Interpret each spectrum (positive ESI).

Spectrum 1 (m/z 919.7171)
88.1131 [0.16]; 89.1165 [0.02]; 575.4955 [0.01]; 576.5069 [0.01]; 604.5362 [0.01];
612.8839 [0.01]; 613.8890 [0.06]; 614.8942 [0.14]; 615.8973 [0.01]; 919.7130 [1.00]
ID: Best ion formula, uncertain: C57H100KO6+. This ion alone may not settle the call. Retention time: 10.3 min.

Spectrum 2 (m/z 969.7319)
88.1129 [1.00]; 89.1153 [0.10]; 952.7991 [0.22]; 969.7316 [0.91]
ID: Ion formula C61H102KO6+; adduct and structure open. This ion alone may not settle the call. Retention time: 10.4 min.

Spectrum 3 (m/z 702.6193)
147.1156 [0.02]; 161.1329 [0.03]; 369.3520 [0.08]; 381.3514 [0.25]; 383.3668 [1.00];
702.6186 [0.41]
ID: Tentatively SE 28:1/20:5, CCC=CCC=CCC=CCC=CCC=CCCCC(=O)OC1CCC2(C)C(=CCC3C2CCC2(C)C(C(C)CCC(C)C(C)C)CCC32)C1 or a related isomer (C48H76O2, [M+NH4]+). Likely class: Steroids and steroid derivatives. Confidence 0.56. Retention time: 10.5 min.
Assigned peaks: 369.3520 = C27H45+; 381.3514 = C28H45+; 383.3668 = C28H47+; 702.6186 = C48H80NO2+ (precursor)
Structure candidates for C48H76O2 [M+NH4]+, most likely first: SE 28:1/20:5, CCC=CCC=CCC=CCC=CCC=CCCCC(=O)OC1CCC2(C)C(=CCC3C2CCC2(C)C(C(C)CCC(C)C(C)C)CCC32)C1, p=0.56; none of these, p=0.44

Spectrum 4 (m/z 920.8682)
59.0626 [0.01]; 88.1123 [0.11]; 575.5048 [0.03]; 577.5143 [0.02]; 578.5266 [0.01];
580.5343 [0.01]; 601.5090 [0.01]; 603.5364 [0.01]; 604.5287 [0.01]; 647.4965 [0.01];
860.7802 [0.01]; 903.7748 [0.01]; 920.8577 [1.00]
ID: Best ion formula, uncertain: C58H114NO6+. Likely class: Glycerolipids. A better scan would help confirm this. Confidence 0.88. Retention time: 10.6 min.
Assigned peaks: 580.5343 = C36H70NO4+; 860.7802 = C55H104O6+•; 920.8577 = C58H114NO6+ (precursor)

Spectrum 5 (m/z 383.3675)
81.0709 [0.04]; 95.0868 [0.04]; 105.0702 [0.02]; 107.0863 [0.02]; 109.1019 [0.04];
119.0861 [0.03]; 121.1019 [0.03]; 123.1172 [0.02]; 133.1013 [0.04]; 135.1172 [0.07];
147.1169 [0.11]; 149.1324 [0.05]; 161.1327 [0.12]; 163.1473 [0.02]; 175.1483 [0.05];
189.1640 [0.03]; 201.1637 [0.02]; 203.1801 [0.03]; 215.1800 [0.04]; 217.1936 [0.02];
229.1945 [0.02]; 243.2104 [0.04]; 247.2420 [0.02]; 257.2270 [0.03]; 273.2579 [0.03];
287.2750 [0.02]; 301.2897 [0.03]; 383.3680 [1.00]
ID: Ion formula C28H47+; adduct and structure open. Likely class: Steroids and steroid derivatives. Confidence 1.00. Retention time: 10.7 min.
Assigned peaks: 81.0709 = C6H9+; 105.0702 = C8H9+; 107.0863 = C8H11+; 109.1019 = C8H13+; 119.0861 = C9H11+; 121.1019 = C9H13+; 123.1172 = C9H15+; 133.1013 = C10H13+; 135.1172 = C10H15+; 147.1169 = C11H15+; 149.1324 = C11H17+; 161.1327 = C12H17+; 163.1473 = C12H19+; 175.1483 = C13H19+; 189.1640 = C14H21+ (loss of C14H26); 201.1637 = C15H21+ (loss of C13H26); 203.1801 = C15H23+ (loss of C13H24); 215.1800 = C16H23+ (loss of C12H24); 229.1945 = C17H25+ (loss of C11H22); 243.2104 = C18H27+ (loss of C10H20); 247.2420 = C18H31+ (loss of C10H16); 257.2270 = C19H29+ (loss of C9H18); 273.2579 = C20H33+ (loss of C8H14); 287.2750 = C21H35+ (loss of C7H12); 301.2897 = C22H37+ (loss of C6H10); 383.3680 = C28H47+ (precursor)
Structure candidates, most likely first: Campesterol, CC(C)C(C)CCC(C)C1CCC2C3CC=C4CC(O)CCC4(C)C3CCC12C as [M+H-H2O]+, p=0.30; 6alpha-hydroxycampestanol, CC(C)C(C)CCC(C)C1CCC2C3CC(O)C4CC(O)CCC4(C)C3CCC12C as [M+H-2H2O]+, p=0.04; none of these, p=0.66

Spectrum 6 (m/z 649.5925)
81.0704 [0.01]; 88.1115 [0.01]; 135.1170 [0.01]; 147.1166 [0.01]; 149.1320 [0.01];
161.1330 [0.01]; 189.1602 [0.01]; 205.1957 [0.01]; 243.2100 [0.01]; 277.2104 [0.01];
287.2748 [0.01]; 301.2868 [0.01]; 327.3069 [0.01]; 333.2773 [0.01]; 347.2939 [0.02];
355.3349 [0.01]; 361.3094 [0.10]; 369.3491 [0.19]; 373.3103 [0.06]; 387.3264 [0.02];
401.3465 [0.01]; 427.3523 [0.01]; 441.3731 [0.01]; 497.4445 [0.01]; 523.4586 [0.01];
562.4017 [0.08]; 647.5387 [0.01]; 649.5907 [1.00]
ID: Ion formula C45H77O2+; adduct and structure open. Retention time: 10.7 min.

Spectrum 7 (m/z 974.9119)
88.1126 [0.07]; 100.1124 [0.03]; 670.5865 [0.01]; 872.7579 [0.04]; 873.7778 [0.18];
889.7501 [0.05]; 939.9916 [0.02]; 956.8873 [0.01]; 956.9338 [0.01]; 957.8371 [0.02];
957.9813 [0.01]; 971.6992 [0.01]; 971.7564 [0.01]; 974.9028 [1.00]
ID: Low-mass fragments fit 100.1124 C6H14N+, 88.1126 C5H14N+. Retention time: 10.9 min.

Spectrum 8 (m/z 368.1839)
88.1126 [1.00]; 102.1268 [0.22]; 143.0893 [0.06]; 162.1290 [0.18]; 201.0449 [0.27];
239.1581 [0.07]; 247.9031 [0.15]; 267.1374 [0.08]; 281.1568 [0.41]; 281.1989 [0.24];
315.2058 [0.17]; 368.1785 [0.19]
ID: Low-mass fragments fit 162.1290 C11H16N+, 102.1268 C6H16N+, 88.1126 C5H14N+. Retention time: 11.0 min.

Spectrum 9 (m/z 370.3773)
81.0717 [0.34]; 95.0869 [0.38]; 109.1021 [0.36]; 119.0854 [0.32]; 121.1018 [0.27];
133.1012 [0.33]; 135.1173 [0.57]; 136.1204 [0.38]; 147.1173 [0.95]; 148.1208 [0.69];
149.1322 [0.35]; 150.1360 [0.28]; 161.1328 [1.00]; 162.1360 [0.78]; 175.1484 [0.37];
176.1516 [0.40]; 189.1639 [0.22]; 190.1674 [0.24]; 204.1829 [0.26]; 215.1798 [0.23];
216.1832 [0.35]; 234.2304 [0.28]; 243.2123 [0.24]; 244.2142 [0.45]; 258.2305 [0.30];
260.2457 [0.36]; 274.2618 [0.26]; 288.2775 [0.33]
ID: Low-mass fragments fit 161.1328 C12H17+, 149.1322 C11H17+, 147.1173 C11H15+, 135.1173 C10H15+, 133.1012 C10H13+, 121.1018 C9H13+, 119.0854 C9H11+, 109.1021 C8H13+. Retention time: 11.0 min.

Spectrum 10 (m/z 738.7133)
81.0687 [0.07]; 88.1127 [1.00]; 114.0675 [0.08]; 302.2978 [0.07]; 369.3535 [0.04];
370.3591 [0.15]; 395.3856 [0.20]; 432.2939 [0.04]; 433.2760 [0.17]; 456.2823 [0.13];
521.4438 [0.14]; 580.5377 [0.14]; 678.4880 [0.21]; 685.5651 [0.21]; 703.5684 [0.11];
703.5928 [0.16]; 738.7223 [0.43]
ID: Best ion formula, uncertain: C50H92NO2+. Retention time: 11.0 min.

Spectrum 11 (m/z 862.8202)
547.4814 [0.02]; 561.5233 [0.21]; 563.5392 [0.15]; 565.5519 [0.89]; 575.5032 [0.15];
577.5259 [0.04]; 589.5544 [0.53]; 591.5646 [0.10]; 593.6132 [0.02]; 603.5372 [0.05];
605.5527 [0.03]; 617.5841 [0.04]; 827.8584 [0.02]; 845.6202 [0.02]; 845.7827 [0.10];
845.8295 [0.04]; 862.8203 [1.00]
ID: Best ion formula, uncertain: C55H108NO5+. This ion alone may not settle the call. Retention time: 11.0 min.

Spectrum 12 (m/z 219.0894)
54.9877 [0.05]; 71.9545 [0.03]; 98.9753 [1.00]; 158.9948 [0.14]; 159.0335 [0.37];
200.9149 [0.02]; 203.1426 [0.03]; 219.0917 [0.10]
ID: Reads as metal adduct ion. Confidence 0.71. Retention time: 11.2 min.

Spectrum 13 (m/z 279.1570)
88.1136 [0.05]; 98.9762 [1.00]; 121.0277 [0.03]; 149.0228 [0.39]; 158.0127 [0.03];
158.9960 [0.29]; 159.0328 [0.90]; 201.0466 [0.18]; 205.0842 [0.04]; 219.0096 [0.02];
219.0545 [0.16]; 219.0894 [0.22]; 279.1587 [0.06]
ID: Likely calcium adduct ion: CaC10H27N2O4+. Confidence 0.73. Retention time: 11.2 min.

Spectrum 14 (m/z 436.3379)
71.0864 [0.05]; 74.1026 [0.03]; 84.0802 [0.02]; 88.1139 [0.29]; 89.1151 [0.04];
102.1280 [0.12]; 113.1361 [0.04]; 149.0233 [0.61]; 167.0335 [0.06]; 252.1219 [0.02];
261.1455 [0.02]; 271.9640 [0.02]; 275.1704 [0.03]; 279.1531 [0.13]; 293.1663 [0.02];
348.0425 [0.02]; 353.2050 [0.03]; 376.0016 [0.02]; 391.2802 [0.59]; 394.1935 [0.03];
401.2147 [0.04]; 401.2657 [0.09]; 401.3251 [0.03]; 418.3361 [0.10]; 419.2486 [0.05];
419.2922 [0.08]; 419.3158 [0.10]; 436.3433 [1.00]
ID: Losses from the precursor: C2H7N to 391.2802. Low-mass fragments fit 102.1280 C6H16N+, 71.0864 C5H11+. Retention time: 11.2 min.

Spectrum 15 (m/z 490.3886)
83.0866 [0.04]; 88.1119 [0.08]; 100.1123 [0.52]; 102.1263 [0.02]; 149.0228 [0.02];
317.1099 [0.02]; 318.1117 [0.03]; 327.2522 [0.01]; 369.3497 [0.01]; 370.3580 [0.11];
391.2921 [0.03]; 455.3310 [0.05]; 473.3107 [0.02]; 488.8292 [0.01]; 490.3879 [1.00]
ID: Likely formula C30H51NO4 ([M+H]+, ion C30H52NO4+). A better scan would help confirm this. Confidence 0.78. Retention time: 11.3 min.
Assigned peaks: 83.0866 = C6H11+; 88.1119 = C5H14N+; 100.1123 = C6H14N+; 149.0228 = C8H5O3+; 370.3580 = C27H46+•; 490.3879 = C30H52NO4+ (precursor)

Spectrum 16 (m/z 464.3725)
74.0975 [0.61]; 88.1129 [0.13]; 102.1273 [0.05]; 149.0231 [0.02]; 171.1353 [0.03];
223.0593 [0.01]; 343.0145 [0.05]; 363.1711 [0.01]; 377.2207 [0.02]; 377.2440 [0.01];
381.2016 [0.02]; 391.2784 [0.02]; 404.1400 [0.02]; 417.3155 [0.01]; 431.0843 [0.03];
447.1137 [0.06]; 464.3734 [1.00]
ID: Best ion formula, uncertain: C28H50NO4+. Likely class: Steroids and steroid derivatives. Confidence 0.76. Retention time: 11.4 min.
Assigned peaks: 74.0975 = C4H12N+; 88.1129 = C5H14N+; 102.1273 = C6H16N+; 464.3734 = C28H50NO4+ (precursor)

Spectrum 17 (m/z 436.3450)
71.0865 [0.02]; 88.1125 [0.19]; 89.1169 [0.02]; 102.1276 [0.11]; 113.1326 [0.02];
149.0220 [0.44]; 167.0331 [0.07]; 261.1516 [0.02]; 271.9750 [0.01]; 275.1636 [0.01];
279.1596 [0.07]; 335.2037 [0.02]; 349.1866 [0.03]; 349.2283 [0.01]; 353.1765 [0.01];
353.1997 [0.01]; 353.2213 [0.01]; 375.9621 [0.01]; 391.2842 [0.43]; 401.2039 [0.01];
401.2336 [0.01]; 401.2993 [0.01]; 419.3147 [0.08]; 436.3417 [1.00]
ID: Ion formula C26H46NO4+; adduct and structure open. Likely class: Benzene and substituted derivatives. Confidence 1.00. Retention time: 11.5 min.
Assigned peaks: 113.1326 = C8H17+; 167.0331 = C8H7O4+; 279.1596 = C16H23O4+ (loss of C10H23N); 391.2842 = C24H39O4+ (loss of C2H7N); 419.3147 = C26H43O4+ (loss of NH3); 436.3417 = C26H46NO4+ (precursor)

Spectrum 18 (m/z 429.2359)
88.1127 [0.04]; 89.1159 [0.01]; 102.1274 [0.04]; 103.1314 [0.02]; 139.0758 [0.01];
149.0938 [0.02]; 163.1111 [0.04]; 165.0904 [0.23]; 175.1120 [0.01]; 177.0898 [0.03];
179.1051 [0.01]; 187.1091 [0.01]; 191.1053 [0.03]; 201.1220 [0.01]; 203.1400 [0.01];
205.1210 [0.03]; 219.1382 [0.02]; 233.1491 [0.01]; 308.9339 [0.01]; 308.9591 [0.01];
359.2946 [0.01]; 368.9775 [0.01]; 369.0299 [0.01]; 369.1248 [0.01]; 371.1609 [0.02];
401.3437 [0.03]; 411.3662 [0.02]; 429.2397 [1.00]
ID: Low-mass fragments fit 102.1274 C6H16N+, 88.1127 C5H14N+. Retention time: 11.6 min.

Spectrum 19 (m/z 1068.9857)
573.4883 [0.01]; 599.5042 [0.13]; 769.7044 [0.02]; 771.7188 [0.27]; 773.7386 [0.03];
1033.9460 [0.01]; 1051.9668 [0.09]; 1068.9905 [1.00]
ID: Likely formula C69H126O6 ([M+NH4]+, ion C69H130NO6+). Likely class: Glycerolipids. Confidence 0.85. Retention time: 12.0 min.
Assigned peaks: 599.5042 = C39H67O4+; 769.7044 = C51H93O4+; 771.7188 = C51H95O4+; 773.7386 = C51H97O4+; 1051.9668 = C69H127O6+ (loss of NH3); 1068.9905 = C69H130NO6+ (precursor)

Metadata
Species: Rattus norvegicus
Run details: time: 106 week of age; sex: Female; strain: high responder to training (HRT); material: plasma; treatment: 8 weeks exercise training; method: RP LC-QTOF
Data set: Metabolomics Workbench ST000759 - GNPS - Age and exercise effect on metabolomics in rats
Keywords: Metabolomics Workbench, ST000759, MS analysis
